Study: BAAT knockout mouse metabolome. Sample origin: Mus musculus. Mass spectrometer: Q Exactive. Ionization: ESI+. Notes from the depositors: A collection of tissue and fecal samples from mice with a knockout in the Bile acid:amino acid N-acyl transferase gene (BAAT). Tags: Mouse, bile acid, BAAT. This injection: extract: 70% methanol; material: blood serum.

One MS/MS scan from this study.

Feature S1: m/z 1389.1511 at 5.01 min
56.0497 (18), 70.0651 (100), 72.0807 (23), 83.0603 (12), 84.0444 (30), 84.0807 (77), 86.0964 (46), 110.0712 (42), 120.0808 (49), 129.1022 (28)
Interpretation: Fragments with one fitting formula: 129.1022 C6H13N2O+, 110.0712 C5H8N3+, 86.0964 C5H12N+, 84.0807 C5H10N+, 84.0444 C4H6NO+, 83.0603 C4H7N2+, 72.0807 C4H10N+, 70.0651 C4H8N+, 56.0497 C3H6N+. No confident formula. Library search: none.
